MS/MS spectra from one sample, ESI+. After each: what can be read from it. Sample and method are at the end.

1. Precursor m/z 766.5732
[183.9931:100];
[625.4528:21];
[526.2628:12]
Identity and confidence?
Tentative composition C44H81NO7P+. A better scan would help confirm this. Retention 1173 s.

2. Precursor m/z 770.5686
[184.0291:100] (C8H9O3P+•);
[646.4720:49];
[645.4893:42]
Best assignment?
The ion is C43H81NO8P+. Likely class: Glycerophospholipids. A better scan would help confirm this. Retention 1085 s.

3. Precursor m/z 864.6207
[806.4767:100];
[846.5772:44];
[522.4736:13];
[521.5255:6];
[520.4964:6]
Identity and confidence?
Tentative composition C46H88NO13+. What was isolated is the M+2 isotope of that ion. Retention 1096 s.

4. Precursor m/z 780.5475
[146.9817:100] (C2H5NaO4P+);
[597.4851:77];
[575.5035:50] (C37H67O4+);
[721.4780:17] (C39H71NaO8P+ (loss of C3H9N));
[465.2368:6] (C23H39NaO6P+);
[184.0733:6];
[780.5517:5] (precursor)
Identity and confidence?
Ion C42H80NNaO8P+, likely [M+Na]+ of C42H80NO8P; structure open. Likely class: Glycerophospholipids. Retention 1142 s.

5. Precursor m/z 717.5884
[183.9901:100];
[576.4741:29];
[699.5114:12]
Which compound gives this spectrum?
The ion is C40H82N2O6P+. A better scan would help confirm this. Some main peaks are unassigned, so the spectrum may be mixed. Retention 1157 s.

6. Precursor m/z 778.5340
[595.4696:100];
[146.9818:61] (C2H5NaO4P+);
[573.4877:30] (C37H65O4+);
[719.4618:23] (C39H69NaO8P+ (loss of C3H9N));
[184.0733:8];
[778.5364:7] (precursor);
[463.2221:4] (C23H37NaO6P+)
Identity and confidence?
Tentative composition C42H78NNaO8P+. Likely class: Glycerophospholipids. Retention 1073 s.

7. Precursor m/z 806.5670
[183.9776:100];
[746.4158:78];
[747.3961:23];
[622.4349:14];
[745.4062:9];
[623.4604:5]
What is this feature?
Tentative composition C46H81NO8P+. A better scan would help confirm this. Retention 1066 s.

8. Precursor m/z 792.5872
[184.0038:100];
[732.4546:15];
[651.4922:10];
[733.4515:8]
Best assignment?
Tentative composition C46H83NO7P+. Retention 1163 s.

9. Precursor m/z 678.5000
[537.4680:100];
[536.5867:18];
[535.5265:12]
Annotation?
Reads as inorganic or metal-containing ion. A better scan would help confirm this. Retention 1080 s.

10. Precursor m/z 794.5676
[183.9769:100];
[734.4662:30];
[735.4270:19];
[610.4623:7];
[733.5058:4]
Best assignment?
Tentative composition C45H81NO8P+. Retention 1083 s.

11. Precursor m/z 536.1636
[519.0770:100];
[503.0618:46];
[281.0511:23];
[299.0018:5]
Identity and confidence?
Reads as siloxane background ion. A better scan would help confirm this. Retention 1108 s.

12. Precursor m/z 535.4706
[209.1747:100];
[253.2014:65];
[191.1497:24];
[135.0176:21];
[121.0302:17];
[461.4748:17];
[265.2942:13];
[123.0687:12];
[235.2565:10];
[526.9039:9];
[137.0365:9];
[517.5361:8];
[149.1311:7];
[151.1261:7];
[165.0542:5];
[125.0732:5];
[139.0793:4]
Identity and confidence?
The ion is C34H63O4+. A better scan would help confirm this. Some main peaks are unassigned, so the spectrum may be mixed. Retention 1077 s.

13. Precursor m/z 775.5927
[146.9818:100];
[592.5289:75] (C37H70NO4+);
[570.5475:53];
[716.5216:25] (C39H75NO8P+ (loss of C3H9N));
[775.5958:10] (precursor);
[474.2974:6] (C24H45NO6P+)
Best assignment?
Tentative composition C42H84N2O8P+. Likely class: Glycerophospholipids. A better scan would help confirm this. Retention 1161 s.

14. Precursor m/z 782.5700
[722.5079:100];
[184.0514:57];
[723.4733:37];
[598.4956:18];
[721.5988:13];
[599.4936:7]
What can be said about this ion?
Tentative composition C44H81NO8P+. A better scan would help confirm this. Retention 1153 s.

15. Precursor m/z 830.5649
[647.5009:100];
[146.9818:57] (C2H5NaO4P+);
[625.5189:24] (C41H69O4+);
[771.4938:15] (C43H73NaO8P+ (loss of C3H9N))
Identity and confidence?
Ion C46H82NNaO8P+, likely [M+Na]+ of C46H82NO8P; structure open. Likely class: Glycerophospholipids. Retention 1128 s.

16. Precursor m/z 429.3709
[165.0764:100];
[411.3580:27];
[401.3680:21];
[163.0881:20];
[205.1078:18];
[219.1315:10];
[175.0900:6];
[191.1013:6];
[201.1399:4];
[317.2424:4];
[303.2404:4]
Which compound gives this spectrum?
The ion is C29H49O2+. A better scan would help confirm this. Some main peaks are unassigned, so the spectrum may be mixed. Retention 1130 s.

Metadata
Mass spectrometer: LTQ Velos ETD
Method: LC-MS/MS lipidomics positive mode
Run type: pooled QC
Data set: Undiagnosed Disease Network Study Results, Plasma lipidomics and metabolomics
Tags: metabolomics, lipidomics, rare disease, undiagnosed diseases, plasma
